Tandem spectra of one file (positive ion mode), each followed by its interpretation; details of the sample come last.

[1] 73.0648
55.0546	100 (C4H7+ loss of H2O)
73.0647	11 (C4H9O+ precursor)
60.5063	7
55.8466	6
59.5475	6
50.5646	6
71.3284	6
69.0578	6
52.2250	5
Result: Ion formula C4H9O+; adduct and structure open. Eluted at 13 s.
Chance of each structure for C4H8O [M+H]+: 0.14 2-methylpropanal, CC(C)C=O; 0.08 Butanone, CCC(C)=O; 0.04 Butanal, CCCC=O; 0.74 none of these

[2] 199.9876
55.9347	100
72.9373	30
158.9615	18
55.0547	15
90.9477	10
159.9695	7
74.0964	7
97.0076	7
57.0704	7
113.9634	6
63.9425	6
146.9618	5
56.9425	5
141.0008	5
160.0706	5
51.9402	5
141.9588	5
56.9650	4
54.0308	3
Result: Probably not a sample metabolite as such: iron adduct ion, FeC5H8N2O3+. Eluted at 13 s.

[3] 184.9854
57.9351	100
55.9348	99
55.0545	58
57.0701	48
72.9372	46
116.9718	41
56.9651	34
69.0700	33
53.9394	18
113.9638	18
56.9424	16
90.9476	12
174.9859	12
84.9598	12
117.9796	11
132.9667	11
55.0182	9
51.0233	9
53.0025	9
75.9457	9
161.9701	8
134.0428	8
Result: Likely inorganic or metal-containing ion. Eluted at 13 s.

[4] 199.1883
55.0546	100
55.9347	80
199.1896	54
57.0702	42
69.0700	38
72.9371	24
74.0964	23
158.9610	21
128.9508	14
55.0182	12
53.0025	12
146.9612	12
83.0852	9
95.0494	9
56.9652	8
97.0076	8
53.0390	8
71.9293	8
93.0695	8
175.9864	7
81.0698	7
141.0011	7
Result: Small ions: 74.0964 C4H12N+. Eluted at 14 s.

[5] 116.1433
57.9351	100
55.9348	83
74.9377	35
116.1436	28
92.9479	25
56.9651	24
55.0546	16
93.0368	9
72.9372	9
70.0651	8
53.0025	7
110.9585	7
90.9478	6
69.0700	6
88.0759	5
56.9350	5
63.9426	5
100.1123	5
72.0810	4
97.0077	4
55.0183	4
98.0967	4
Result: Not annotated. Eluted at 15 s.

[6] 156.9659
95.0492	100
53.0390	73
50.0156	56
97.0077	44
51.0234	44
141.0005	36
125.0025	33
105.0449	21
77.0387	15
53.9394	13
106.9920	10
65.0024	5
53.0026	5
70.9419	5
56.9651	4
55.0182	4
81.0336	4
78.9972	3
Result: Unknown. Eluted at 15 s.

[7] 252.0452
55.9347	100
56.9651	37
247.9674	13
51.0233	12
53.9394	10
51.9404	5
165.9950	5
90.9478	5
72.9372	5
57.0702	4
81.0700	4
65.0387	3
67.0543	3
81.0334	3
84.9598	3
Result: Likely inorganic or metal-containing ion. Eluted at 16 s.

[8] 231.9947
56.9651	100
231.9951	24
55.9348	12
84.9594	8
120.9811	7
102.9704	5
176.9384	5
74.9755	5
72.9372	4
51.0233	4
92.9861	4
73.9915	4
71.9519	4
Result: Likely inorganic or metal-containing ion. Eluted at 17 s.

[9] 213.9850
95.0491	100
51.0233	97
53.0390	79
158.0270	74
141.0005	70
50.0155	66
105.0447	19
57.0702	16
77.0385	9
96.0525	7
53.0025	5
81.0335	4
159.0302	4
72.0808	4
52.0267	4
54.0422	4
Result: No confident match or formula. Eluted at 17 s.

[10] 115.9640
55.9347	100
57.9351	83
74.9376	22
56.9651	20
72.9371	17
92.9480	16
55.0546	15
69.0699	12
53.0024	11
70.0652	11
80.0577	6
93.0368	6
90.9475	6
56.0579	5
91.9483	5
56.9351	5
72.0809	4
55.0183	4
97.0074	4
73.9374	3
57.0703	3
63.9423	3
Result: Unknown. Eluted at 17 s.

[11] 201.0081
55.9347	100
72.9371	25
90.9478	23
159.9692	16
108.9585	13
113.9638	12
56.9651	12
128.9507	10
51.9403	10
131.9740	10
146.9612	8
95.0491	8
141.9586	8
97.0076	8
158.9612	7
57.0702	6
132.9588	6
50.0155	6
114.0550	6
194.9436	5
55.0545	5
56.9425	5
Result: Likely inorganic or metal-containing ion. Eluted at 18 s.

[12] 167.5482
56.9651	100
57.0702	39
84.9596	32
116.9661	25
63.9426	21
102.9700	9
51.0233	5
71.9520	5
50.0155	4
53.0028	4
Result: Likely inorganic or metal-containing ion. Eluted at 18 s.

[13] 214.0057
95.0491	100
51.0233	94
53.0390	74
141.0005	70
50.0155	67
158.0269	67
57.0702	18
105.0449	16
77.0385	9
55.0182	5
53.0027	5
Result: Not annotated. Eluted at 19 s.

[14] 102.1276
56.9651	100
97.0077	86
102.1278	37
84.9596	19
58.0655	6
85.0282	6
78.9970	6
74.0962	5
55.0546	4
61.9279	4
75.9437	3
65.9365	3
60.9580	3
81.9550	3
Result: Ion formula probably C6H16N+. Much of the strong signal is not assigned to this ion. Eluted at 19 s.

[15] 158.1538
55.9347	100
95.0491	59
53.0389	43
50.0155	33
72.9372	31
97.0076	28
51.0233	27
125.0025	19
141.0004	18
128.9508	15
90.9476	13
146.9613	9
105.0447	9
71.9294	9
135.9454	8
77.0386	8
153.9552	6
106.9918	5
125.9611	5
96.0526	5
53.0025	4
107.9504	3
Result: Ion formula probably C9H20NO+. This spectrum alone may not be enough to confirm it. Much of the strong signal is not assigned to this ion. Eluted at 19 s.

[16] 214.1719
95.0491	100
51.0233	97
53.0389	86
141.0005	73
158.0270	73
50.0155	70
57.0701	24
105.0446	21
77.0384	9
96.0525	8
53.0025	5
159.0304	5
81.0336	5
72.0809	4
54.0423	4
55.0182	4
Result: No annotation. Eluted at 19 s.

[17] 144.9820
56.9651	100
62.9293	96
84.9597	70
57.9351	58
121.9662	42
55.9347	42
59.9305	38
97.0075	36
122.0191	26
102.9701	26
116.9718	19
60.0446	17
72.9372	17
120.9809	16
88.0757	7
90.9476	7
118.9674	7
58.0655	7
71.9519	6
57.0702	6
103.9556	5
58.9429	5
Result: Likely inorganic or metal-containing ion. Eluted at 20 s.

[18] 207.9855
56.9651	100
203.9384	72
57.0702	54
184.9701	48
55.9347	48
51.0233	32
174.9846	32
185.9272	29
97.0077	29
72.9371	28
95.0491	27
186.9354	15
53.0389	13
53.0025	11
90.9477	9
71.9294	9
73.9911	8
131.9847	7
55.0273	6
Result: Unassigned. Eluted at 20 s.

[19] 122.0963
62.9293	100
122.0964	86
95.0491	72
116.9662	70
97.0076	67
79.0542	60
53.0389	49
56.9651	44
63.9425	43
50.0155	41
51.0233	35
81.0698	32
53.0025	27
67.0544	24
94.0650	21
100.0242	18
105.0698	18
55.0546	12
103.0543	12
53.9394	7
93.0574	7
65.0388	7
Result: Ion formula C8H12N+; adduct and structure open. Much of the strong signal is not assigned to this ion. Eluted at 22 s.

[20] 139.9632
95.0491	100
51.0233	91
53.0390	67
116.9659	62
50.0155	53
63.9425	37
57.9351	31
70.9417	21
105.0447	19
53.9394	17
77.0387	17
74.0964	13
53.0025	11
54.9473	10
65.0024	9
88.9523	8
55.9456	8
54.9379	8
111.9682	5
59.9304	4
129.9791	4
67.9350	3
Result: Likely inorganic or metal-containing ion. This scan alone may not settle the call. Eluted at 22 s.

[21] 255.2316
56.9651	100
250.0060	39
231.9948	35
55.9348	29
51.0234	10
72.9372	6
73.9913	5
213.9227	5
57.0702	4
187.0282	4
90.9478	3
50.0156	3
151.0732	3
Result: Ion formula probably C16H31O2+. This spectrum alone may not be enough to confirm it. Much of the strong signal is not assigned to this ion. Eluted at 22 s.

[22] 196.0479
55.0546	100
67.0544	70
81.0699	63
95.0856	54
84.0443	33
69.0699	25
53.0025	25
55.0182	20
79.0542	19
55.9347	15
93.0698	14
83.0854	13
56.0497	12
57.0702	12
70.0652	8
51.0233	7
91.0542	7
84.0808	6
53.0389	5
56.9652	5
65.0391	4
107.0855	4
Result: Small ions: 91.0542 C7H7+, 84.0443 C4H6NO+, 56.0497 C3H6N+, 55.0182 C3H3O+, 53.0389 C4H5+, 51.0233 C4H3+. Commonly read as 84.0443 (glutamate or glutamine fragment), though other structures fit. Eluted at 23 s.

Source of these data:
Organism or sample type: Homo sapiens
Instrument: Q Exactive
Run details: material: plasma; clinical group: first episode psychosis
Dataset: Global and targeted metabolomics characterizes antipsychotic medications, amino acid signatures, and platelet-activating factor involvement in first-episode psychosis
